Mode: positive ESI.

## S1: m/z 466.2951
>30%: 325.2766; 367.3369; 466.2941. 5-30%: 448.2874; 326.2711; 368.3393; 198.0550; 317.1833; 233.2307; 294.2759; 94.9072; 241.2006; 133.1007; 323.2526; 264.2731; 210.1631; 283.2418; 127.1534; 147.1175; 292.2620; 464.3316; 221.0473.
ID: Composition C22H45NO7P+; not identified further. A better scan would help confirm this. Retention 347 s.

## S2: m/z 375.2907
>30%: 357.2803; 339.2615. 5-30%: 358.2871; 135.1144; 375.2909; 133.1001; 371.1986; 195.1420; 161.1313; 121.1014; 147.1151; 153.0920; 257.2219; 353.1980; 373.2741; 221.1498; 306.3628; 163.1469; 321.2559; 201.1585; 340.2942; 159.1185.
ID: Composition C24H39O3+; not identified further. Retention 374 s.

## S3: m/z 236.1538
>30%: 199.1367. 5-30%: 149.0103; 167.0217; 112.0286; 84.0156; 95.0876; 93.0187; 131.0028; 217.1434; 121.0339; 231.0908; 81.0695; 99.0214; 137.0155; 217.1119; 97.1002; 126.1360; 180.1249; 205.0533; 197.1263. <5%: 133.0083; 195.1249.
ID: Formula: undetermined. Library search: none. Retention 384 s.

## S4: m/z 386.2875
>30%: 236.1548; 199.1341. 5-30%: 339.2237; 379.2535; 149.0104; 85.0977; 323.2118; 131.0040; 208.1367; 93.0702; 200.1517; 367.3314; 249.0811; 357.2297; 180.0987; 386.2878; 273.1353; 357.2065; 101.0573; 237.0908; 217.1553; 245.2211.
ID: Ion formula probably C21H40NO5+. A better scan would help confirm this. Much of the strong signal is not assigned to this ion. Retention 384 s.

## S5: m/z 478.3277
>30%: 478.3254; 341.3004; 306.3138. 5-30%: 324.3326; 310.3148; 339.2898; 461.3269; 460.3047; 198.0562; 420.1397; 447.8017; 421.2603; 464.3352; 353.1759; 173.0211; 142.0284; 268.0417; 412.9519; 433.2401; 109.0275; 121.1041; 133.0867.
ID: Ion formula probably C24H49NO6P+. A better scan would help confirm this. Retention 402 s.

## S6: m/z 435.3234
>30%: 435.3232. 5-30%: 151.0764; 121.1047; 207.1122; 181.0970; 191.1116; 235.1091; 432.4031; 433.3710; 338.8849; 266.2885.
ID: Ion formula probably C28H44NaO2+. Another ion of the same compound would help confirm this. Retention 468 s.

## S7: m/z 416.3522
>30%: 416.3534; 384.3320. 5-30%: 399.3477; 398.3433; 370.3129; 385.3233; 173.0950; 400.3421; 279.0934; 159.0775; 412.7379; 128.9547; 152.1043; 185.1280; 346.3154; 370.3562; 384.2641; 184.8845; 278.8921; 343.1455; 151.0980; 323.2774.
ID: Ion formula probably C27H46NO2+. Retention 479 s.

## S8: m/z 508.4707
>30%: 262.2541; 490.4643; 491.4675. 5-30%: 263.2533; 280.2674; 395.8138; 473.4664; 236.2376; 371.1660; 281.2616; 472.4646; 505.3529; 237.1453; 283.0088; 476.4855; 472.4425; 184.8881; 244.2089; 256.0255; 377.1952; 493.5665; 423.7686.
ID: Ion C32H62NO3+, likely [M+H]+ of C32H61NO3; structure open. Retention 524 s.
Assigned peaks: m/z 236.2376 C16H30N+ | m/z 262.2541 C18H32N+ | m/z 490.4643 C32H60NO2+

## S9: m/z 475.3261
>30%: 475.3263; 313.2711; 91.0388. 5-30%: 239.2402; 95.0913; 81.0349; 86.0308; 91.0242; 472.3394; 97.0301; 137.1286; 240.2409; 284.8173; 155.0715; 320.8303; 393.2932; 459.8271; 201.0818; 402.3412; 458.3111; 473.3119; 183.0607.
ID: Neutral losses: C6H10O5 to 313.2711. By mass alone: 91.0388 C3H7O3+. Formula: undetermined. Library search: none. Retention 539 s.

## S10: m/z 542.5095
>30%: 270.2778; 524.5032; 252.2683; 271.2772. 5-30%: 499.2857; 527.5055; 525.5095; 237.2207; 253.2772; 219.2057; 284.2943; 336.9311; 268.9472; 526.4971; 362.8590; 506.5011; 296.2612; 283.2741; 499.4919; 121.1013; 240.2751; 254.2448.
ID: By mass alone: 121.1013 C9H13+. Formula: undetermined. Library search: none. Retention 541 s.

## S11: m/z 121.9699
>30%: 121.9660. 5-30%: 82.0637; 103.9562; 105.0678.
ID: Reads as inorganic or metal-containing ion. A better scan would help confirm this. Retention 610 s.

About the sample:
Species: Homo sapiens
Mass spectrometer: impact
Method: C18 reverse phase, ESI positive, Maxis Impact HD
Extract: ethanol-water (9:1)
Clinical group: healthy
Material: feces
Time: day 24
Title: Malawi Legume Study
